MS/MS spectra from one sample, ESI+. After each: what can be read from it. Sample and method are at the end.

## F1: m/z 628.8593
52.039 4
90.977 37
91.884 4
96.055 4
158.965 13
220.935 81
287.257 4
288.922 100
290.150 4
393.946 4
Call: Likely inorganic or metal-containing ion. It comes off at 682 s.

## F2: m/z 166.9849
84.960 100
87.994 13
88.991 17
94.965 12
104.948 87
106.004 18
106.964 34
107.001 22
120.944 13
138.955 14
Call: Likely inorganic or metal-containing ion. It comes off at 689 s.

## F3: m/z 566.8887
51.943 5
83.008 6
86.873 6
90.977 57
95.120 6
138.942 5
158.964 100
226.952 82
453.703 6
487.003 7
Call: Likely inorganic or metal-containing ion. It comes off at 687 s.

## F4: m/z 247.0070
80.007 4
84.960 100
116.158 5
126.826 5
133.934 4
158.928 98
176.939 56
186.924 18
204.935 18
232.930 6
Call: Likely inorganic or metal-containing ion. It comes off at 687 s.

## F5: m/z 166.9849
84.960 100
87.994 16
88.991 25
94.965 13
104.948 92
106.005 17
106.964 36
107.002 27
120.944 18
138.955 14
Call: Likely inorganic or metal-containing ion. It comes off at 683 s.

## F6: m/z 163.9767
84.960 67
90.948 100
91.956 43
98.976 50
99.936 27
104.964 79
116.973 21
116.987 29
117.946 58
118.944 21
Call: Likely inorganic or metal-containing ion. It comes off at 683 s.

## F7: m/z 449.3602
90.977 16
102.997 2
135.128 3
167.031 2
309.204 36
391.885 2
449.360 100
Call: Composition C26H50NaO4+; not identified further. A better scan would help confirm this. It comes off at 680 s.

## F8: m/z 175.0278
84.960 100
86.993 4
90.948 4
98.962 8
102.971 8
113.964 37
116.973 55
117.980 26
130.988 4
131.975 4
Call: Likely inorganic or metal-containing ion. It comes off at 683 s.

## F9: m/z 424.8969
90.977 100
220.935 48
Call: Likely inorganic or metal-containing ion. It comes off at 685 s.

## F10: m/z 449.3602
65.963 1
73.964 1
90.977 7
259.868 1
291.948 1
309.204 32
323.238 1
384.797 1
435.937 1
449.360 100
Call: Ion C26H50NaO4+, likely [M+Na]+ of C26H50O4; structure open. A better scan would help confirm this. It comes off at 687 s.
Candidates for C26H50O4 [M+Na]+, with the chance of each: 8% bis(8-methylnonyl) hexanedioate, CC(C)CCCCCCCOC(=O)CCCCC(=O)OCCCCCCCC(C)C | 4% didecyl hexanedioate, CCCCCCCCCCOC(=O)CCCCC(=O)OCCCCCCCCCC | 3% bis(2-propylheptyl) hexanedioate, CCCCCC(CCC)COC(=O)CCCCC(=O)OCC(CCC)CCCCC | 85% other
Assigned peaks: 309.204 = C16H30NaO4+ loss of C10H20 | 449.360 = precursor

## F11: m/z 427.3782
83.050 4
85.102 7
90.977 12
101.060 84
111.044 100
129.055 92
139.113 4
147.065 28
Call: Ion C26H51O4+, likely [M+H]+ of C26H50O4; structure open. Class: Fatty Acyls. It comes off at 689 s.
Candidates for C26H50O4 [M+H]+, with the chance of each: 21% bis(8-methylnonyl) hexanedioate, CC(C)CCCCCCCOC(=O)CCCCC(=O)OCCCCCCCC(C)C | 8% didecyl hexanedioate, CCCCCCCCCCOC(=O)CCCCC(=O)OCCCCCCCCCC | 3% bis(5-methyl-2-propan-2-ylhexyl) hexanedioate, CC(C)CCC(COC(=O)CCCCC(=O)OCC(CCC(C)C)C(C)C)C(C)C | 68% other
Assigned peaks: 85.102 = C6H13+ | 101.060 = C5H9O2+ | 111.044 = C6H7O2+ | 129.055 = C6H9O3+ | 147.065 = C6H11O4+

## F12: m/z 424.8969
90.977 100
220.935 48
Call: Likely inorganic or metal-containing ion. It comes off at 679 s.

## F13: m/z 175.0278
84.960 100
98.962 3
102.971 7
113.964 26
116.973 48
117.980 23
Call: Likely inorganic or metal-containing ion. It comes off at 689 s.

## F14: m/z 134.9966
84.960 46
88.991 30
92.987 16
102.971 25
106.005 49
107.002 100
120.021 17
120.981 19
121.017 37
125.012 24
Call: Reads as calcium adduct ion (CaC2H7O4+). It comes off at 686 s.

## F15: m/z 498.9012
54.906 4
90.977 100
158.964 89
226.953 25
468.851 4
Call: Reads as salt cluster ion (C7H3O10F6Na6+). It comes off at 686 s.

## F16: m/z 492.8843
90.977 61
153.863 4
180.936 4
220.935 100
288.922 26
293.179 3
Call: Likely inorganic or metal-containing ion. It comes off at 686 s.

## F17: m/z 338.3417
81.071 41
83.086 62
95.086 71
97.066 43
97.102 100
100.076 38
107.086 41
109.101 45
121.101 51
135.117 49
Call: Ion C22H44NO+, likely [M+H]+ of C22H43NO; structure open. Class: Fatty Acyls. It comes off at 688 s.
Assigned peaks: 81.071 = C6H9+ | 83.086 = C6H11+ | 95.086 = C7H11+ | 97.066 = C6H9O+ | 97.102 = C7H13+ | 100.076 = C5H10NO+ | 107.086 = C8H11+ | 109.101 = C8H13+ | 121.101 = C9H13+ | 135.117 = C10H15+

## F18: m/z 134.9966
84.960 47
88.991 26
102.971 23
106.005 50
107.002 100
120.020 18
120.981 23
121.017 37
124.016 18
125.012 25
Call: Reads as calcium adduct ion (CaC2H7O4+). It comes off at 683 s.

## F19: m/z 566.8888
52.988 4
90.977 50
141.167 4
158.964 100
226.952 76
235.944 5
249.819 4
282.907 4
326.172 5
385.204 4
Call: Likely inorganic or metal-containing ion. It comes off at 682 s.

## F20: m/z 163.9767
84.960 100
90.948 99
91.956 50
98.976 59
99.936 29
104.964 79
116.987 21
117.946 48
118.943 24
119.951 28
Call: Likely inorganic or metal-containing ion. It comes off at 688 s.

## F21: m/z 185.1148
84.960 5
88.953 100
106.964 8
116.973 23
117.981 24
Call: Likely inorganic or metal-containing ion. It comes off at 688 s.

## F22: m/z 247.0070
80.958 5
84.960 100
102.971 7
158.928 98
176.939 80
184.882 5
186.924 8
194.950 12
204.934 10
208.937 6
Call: Likely inorganic or metal-containing ion. It comes off at 680 s.

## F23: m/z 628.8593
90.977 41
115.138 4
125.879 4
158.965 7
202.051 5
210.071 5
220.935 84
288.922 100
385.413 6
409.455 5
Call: Likely inorganic or metal-containing ion. It comes off at 687 s.

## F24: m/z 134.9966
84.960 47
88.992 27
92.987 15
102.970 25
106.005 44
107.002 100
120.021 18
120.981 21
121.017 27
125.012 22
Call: Reads as calcium adduct ion (CaC2H7O4+). It comes off at 679 s.

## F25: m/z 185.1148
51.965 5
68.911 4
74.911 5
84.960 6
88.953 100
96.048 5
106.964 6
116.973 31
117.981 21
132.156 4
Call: Likely inorganic or metal-containing ion. It comes off at 683 s.

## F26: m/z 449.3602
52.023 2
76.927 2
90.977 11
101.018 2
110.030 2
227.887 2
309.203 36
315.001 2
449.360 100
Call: Composition C26H50NaO4+; not identified further. A better scan would help confirm this. It comes off at 684 s.

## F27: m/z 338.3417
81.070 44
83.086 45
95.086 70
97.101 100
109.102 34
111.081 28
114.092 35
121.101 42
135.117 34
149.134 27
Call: Ion C22H44NO+, likely [M+H]+ of C22H43NO; structure open. Class: Fatty Acyls. It comes off at 683 s.
Assigned peaks: 81.070 = C6H9+ | 83.086 = C6H11+ | 95.086 = C7H11+ | 97.101 = C7H13+ | 109.102 = C8H13+ | 111.081 = C7H11O+ | 114.092 = C6H12NO+ | 121.101 = C9H13+ | 135.117 = C10H15+ | 149.134 = C11H17+ loss of C11H27NO

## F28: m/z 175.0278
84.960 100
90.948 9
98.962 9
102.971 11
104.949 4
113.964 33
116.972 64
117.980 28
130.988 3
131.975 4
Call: Likely inorganic or metal-containing ion. It comes off at 678 s.

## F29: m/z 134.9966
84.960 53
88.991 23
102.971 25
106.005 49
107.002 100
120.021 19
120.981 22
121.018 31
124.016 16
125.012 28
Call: Reads as calcium adduct ion (CaC2H7O4+). It comes off at 690 s.

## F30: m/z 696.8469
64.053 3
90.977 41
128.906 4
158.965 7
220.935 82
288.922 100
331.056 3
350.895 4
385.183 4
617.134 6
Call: Likely inorganic or metal-containing ion. It comes off at 680 s.

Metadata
Acquired on: Thermo Fusion
Sample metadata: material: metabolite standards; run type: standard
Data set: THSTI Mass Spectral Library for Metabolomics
Keywords: metabolomics, standards
